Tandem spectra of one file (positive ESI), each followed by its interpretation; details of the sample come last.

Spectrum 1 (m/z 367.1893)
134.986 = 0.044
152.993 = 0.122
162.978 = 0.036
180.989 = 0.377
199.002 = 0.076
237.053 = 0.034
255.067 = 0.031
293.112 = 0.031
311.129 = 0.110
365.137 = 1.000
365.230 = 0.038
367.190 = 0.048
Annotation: Tentative composition C16H32O7P+. This scan alone may not settle the call. Much of the strong signal is not assigned to this ion. Retention 5.0 min.

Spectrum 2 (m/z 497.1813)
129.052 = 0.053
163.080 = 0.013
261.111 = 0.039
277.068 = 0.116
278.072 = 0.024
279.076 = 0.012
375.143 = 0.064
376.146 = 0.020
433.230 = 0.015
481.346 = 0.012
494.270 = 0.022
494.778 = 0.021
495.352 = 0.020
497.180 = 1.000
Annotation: Tentative composition C25H30NaO9+. This scan alone may not settle the call. Estimated probability 0.77. Retention 5.0 min.
Assigned peaks: 497.180: C25H30NaO9+ precursor; 277.068: C12H14NaO6+; 129.052: C4H10NaO3+

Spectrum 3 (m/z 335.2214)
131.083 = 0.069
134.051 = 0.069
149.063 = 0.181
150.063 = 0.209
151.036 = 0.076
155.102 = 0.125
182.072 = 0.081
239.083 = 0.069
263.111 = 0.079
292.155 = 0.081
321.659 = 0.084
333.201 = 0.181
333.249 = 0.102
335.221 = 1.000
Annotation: Tentative composition C20H31O4+. Retention 5.0 min.

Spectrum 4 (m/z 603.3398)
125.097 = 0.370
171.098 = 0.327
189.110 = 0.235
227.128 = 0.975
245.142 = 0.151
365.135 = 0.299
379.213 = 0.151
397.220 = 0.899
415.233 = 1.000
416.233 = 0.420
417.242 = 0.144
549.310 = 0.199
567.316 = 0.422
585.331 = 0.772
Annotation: Tentative composition C30H51O12+. This scan alone may not settle the call. Retention 5.1 min.

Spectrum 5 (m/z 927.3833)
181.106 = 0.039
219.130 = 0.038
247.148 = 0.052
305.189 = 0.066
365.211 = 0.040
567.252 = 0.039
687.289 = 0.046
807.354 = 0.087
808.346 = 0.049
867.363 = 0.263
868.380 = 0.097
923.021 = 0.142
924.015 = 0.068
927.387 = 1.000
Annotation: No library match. No confident formula. Precursor loses C2H4O2 to 867.363. Retention 5.1 min.

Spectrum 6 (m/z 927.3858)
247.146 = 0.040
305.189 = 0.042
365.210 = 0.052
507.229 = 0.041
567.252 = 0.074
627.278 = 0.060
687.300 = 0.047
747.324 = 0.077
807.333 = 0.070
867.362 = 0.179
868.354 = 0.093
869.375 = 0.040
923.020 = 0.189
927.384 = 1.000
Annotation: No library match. No confident formula. Precursor loses C2H4O2 to 867.362, C6H12O6 to 747.324. Retention 5.1 min.

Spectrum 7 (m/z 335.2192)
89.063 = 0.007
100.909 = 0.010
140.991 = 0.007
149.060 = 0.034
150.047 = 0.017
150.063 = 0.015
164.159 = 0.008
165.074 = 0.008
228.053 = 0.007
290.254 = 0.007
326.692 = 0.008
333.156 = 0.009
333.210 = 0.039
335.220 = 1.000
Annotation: Ion formula C18H32NaO4+; adduct and structure open. This scan alone may not settle the call. Retention 5.1 min.

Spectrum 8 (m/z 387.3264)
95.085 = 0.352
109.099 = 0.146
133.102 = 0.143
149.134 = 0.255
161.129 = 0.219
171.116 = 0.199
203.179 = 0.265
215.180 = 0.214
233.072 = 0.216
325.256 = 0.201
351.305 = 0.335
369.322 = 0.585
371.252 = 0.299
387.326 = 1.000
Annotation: Tentative composition C26H43O2+. Retention 5.1 min.

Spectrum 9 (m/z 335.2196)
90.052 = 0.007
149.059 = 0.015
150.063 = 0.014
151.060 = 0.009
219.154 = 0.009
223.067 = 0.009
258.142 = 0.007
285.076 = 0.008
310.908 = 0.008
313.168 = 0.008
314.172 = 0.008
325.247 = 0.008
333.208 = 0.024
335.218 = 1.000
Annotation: Ion formula C18H32NaO4+; adduct and structure open. This scan alone may not settle the call. Retention 5.1 min.

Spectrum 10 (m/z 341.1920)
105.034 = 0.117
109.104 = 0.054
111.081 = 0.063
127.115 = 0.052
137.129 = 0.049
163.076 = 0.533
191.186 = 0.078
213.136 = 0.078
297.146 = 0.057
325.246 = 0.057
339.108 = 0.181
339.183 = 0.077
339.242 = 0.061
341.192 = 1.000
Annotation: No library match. No confident formula. Low-mass fragments fit 111.081 C7H11O+. Retention 5.1 min.

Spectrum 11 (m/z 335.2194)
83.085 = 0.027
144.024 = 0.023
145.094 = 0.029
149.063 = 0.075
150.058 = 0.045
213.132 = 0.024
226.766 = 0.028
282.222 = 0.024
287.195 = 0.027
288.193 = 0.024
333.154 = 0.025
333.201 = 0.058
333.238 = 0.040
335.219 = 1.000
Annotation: Tentative composition C18H32NaO4+. Retention 5.1 min.

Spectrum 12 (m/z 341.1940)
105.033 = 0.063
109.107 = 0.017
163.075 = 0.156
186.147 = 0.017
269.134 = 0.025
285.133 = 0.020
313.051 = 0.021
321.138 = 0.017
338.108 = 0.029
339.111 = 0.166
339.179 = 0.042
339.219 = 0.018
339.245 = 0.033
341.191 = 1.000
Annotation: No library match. No confident formula. Precursor loses C4H8 to 285.133. Retention 5.2 min.

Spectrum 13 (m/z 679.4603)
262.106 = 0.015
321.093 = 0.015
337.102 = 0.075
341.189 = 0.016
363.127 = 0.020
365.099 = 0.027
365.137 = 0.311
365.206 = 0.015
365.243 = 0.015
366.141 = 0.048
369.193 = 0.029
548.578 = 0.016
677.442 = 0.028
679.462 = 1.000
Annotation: Tentative composition C33H68NaO12+. This ion alone may not settle the call. Retention 5.2 min.

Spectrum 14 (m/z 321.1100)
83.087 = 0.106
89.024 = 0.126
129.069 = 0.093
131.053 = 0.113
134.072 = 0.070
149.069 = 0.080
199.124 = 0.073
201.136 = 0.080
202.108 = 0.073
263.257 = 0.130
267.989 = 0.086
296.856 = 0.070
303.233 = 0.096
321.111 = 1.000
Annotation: Tentative composition C18H18NaO4+. This scan alone may not settle the call. Retention 5.2 min.

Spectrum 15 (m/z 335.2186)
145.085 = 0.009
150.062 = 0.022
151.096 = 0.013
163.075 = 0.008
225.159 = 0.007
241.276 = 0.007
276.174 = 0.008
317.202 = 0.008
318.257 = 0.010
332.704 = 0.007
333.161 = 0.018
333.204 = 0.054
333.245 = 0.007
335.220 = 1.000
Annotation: Tentative composition C18H32NaO4+. This scan alone may not settle the call. Retention 5.2 min.

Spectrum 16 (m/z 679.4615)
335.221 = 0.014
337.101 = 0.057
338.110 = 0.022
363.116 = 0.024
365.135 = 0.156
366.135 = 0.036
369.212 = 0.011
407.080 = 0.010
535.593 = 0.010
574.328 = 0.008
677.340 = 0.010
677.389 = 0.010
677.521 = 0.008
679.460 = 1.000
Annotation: Tentative composition C33H68NaO12+. This ion alone may not settle the call. Retention 5.2 min.

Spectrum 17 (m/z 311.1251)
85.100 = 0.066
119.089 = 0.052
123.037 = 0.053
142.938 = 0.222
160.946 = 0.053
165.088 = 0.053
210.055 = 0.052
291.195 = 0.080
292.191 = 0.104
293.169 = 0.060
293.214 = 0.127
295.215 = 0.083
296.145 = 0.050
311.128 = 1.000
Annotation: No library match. No confident formula. Retention 5.2 min.

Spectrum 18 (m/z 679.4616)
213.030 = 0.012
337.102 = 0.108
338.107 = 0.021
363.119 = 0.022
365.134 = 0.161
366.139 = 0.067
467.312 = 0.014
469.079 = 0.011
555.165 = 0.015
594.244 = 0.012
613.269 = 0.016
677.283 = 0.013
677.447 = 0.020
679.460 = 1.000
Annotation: Tentative composition C33H68NaO12+. This ion alone may not settle the call. Retention 5.2 min.

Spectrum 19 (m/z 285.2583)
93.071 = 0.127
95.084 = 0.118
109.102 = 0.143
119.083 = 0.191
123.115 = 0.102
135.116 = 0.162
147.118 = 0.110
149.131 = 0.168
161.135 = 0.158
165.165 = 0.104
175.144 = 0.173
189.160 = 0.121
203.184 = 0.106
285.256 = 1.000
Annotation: Tentative composition C21H33+. Retention 5.2 min.

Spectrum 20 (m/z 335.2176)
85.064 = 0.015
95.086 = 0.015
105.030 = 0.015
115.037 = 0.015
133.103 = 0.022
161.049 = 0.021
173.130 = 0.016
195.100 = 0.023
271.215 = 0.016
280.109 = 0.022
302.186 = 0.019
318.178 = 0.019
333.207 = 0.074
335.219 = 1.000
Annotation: Tentative composition C18H32NaO4+. This scan alone may not settle the call. Retention 5.2 min.

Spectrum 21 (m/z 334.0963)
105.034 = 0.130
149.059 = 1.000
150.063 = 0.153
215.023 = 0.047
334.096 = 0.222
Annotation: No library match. No confident formula. Retention 5.3 min.

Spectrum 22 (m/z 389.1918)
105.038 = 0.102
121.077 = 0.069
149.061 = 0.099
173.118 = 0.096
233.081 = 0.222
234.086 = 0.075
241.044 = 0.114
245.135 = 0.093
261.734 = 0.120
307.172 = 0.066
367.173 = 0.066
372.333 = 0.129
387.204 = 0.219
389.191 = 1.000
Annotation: Tentative composition C20H30NaO6+. This scan alone may not settle the call. Retention 5.4 min.

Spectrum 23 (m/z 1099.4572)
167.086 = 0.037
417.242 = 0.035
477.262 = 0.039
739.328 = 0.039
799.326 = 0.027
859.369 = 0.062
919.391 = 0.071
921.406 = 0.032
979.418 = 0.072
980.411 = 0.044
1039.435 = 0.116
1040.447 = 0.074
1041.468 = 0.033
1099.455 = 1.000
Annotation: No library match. No confident formula. Precursor loses C2H4O2 to 1039.435, C6H12O6 to 919.391. Retention 5.4 min.

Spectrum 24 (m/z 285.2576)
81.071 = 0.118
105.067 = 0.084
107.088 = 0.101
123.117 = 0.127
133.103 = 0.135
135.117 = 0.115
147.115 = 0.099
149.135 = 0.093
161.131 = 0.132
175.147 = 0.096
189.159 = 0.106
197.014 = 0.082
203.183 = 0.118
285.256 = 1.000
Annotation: Tentative composition C21H33+. Retention 5.4 min.

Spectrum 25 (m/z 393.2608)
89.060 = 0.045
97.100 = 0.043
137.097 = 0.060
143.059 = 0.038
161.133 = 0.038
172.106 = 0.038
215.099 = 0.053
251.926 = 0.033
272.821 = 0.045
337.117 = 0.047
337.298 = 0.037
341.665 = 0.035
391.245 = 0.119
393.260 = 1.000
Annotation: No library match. No confident formula. Low-mass fragments fit 161.133 C12H17+, 137.097 C9H13O+, 89.060 C4H9O2+. Retention 5.4 min.

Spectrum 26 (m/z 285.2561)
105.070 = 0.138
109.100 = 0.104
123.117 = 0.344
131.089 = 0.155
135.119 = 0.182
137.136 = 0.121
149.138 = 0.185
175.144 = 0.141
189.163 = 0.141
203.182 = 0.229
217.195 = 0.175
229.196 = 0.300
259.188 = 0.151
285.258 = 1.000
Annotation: Tentative composition C21H33+. This scan alone may not settle the call. Retention 5.4 min.

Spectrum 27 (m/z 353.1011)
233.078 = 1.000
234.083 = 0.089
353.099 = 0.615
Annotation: Likely formula C18H18O6 ([M+Na]+, ion C18H18NaO6+). Estimated probability 0.77. Retention 5.4 min.
Candidates for C18H18O6 [M+Na]+, with the chance of each: O=C(OCCOCCOC(=O)c1ccccc1O)c1ccccc1 (in silico) 0.19; none of these 0.81
Assigned peaks: 353.099: C18H18NaO6+ precursor; 233.078: C11H14NaO4+ loss of C7H4O2

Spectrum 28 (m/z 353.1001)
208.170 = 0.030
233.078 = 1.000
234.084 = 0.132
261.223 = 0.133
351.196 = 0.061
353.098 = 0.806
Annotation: Likely formula C18H18O6 ([M+Na]+, ion C18H18NaO6+). Estimated probability 0.73. Retention 5.5 min.
Candidates for C18H18O6 [M+Na]+, with the chance of each: O=C(OCCOCCOC(=O)c1ccccc1O)c1ccccc1 (in silico) 0.19; none of these 0.81
Assigned peaks: 353.098: C18H18NaO6+ precursor; 233.078: C11H14NaO4+ loss of C7H4O2

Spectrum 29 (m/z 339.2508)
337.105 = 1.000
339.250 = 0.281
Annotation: Tentative composition C18H36NaO4+. Much of the strong signal is not assigned to this ion. Retention 5.5 min.

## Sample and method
Organism or sample type: Homo sapiens
Mass spectrometer: maXis
Material: feces
Title: Danone fermentation study
Tags: fecal, fermentation, fermented foods
